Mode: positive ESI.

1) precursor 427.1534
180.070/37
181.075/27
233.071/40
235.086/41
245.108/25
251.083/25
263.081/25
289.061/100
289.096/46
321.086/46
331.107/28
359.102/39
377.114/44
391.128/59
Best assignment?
Likely metal adduct ion. tR 338 s.

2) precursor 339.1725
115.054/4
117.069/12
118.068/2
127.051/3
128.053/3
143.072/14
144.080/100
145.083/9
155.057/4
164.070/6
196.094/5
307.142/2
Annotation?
Ion C20H23N2O3+, likely [M+H]+ of C20H22N2O3; structure open. tR 315 s.
Candidates for C20H22N2O3 [M+H]+, with the chance of each: COc1cc(CCC(=O)NCCc2c[nH]c3ccccc23)ccc1O (in silico): 18%; other: 82%
Fragment ions: 164.070: C9H10NO2+; 117.069: C9H9+; 115.054: C9H7+

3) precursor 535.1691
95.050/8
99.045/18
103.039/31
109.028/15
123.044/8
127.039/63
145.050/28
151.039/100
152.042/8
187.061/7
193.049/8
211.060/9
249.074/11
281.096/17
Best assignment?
Ion formula probably C22H31O15+. tR 291 s.
Fragment ions: 281.096: C21H13O+; 211.060: C10H11O5+; 193.049: C10H9O4+; 187.061: C8H11O5+; 151.039: C8H7O3+; 145.050: C6H9O4+; 127.039: C6H7O3+; 123.044: C7H7O2+; 109.028: C6H5O2+; 103.039: C4H7O3+; 99.045: C5H7O2+

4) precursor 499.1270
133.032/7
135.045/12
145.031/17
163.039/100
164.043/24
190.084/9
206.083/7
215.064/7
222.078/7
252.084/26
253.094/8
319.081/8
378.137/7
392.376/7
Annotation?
Ion formula probably C25H23O11+. tR 331 s.
Fragment ions: 319.081: C16H15O7+; 163.039: C9H7O3+; 135.045: C8H7O2+

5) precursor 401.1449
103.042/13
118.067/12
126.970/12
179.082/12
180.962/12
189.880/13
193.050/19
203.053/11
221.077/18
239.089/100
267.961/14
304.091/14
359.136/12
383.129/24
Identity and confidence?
Ion formula probably C16H26NaO10+. Another ion of the same compound would help confirm this. tR 277 s.

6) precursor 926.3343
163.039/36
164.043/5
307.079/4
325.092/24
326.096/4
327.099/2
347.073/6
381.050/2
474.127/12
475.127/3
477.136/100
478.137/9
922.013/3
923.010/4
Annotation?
Ion formula probably C42H56NO22+. Another ion of the same compound would help confirm this. tR 305 s.
Fragment ions: 477.136: C33H19NO3+•; 325.092: C15H17O8+; 163.039: C9H7O3+

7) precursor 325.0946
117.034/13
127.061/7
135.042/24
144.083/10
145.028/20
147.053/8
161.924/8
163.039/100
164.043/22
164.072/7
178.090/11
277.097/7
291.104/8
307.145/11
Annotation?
Ion formula probably C15H17O8+. tR 316 s.
Fragment ions: 163.039: C9H7O3+; 145.028: C9H5O2+; 117.034: C8H5O+

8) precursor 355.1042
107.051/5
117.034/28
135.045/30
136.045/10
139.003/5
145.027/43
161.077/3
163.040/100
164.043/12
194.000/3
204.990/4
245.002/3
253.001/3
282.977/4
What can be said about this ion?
[M+H]+ of C16H18O9; a weak lead is Chlorogenic Acid, O=C(C=Cc1ccc(O)c(O)c1)OC1CC(O)(C(=O)O)CC(O)C1O or something close to it. tR 237 s.
Candidates for C16H18O9 [M+H]+, with the chance of each: Chlorogenic Acid, O=C(C=Cc1ccc(O)c(O)c1)OC1CC(O)(C(=O)O)CC(O)C1O: 38%; Cryptochlorogenic acid, O=C(C=Cc1ccc(O)c(O)c1)OC1C(O)CC(O)(C(=O)O)CC1O: 10%; 1-Caffeoylquinic acid, O=C(C=Cc1ccc(O)c(O)c1)OC1(C(=O)O)CC(O)C(O)C(O)C1: 7%; 3-O-caffeoyl-2-(2-propyl)-2-hydroxybutanedioic acid, CC(C)C(O)(C(=O)O)C(OC(=O)C=Cc1ccc(O)c(O)c1)C(=O)O: 3%; O=C(C=Cc1ccc(O)c(O)c1)OC(=O)C1(O)CC(O)C(O)C(O)C1: 3%; other: 39%
Fragment ions: 163.040: C9H7O3+; 135.045: C8H7O2+; 117.034: C8H5O+

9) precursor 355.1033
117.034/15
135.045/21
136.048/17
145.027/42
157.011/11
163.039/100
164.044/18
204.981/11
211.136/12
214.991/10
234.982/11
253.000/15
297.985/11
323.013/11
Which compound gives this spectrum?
Ion formula C16H19O9+; adduct and structure open. tR 180 s.

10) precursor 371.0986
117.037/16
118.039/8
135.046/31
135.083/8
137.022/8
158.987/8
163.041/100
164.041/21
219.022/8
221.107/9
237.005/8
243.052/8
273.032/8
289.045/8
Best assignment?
Ion formula probably C16H19O10+. A better scan would help confirm this. Some main peaks are unassigned, so the spectrum may be mixed. tR 252 s.

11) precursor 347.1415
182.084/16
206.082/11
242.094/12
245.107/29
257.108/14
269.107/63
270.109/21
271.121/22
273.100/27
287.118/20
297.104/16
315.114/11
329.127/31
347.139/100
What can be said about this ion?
Ion C21H19N2O3+, likely [M+H]+ of C21H18N2O3; structure open. tR 311 s.
Fragment ions: 347.139: C21H19N2O3+ (precursor); 287.118: C19H15N2O+; 269.107: C19H13N2+; 257.108: C18H13N2+; 245.107: C17H13N2+; 242.094: C15H14O3+•; 182.084: C12H10N2+•

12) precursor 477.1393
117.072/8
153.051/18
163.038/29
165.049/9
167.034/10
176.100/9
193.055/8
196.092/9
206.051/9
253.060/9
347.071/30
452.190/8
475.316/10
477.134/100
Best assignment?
Ion formula C21H26NaO11+; adduct and structure open. Another ion of the same compound would help confirm this. tR 297 s.

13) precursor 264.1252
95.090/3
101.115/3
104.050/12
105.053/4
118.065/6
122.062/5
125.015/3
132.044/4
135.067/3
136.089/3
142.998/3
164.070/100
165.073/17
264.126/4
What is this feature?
Ion formula probably C14H18NO4+. tR 274 s.
Fragment ions: 264.126: C14H18NO4+ (precursor); 164.070: C9H10NO2+; 132.044: C8H6NO+; 118.065: C8H8N+; 104.050: C7H6N+

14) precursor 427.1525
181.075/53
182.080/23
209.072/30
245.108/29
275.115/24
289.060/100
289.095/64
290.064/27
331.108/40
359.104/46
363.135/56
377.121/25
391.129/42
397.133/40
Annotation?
Likely metal adduct ion. A better scan would help confirm this. tR 305 s.

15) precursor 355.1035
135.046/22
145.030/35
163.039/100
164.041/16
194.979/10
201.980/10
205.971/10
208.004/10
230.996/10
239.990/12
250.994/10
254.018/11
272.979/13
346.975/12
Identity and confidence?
[M+H]+ of C16H18O9; a weak lead is Chlorogenic Acid, O=C(C=Cc1ccc(O)c(O)c1)OC1CC(O)(C(=O)O)CC(O)C1O or something close to it. tR 141 s.

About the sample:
Source: Psychotria acuminata
MS platform: impact
Preparation in this study: Plant extracts analysed at 10x, 20x or 100x dilution by LC-MS/MS on a Bruker impact QTOF.
Dose: 10x dilution
Material: plant extract
Title: Psychotria Plant Extracts
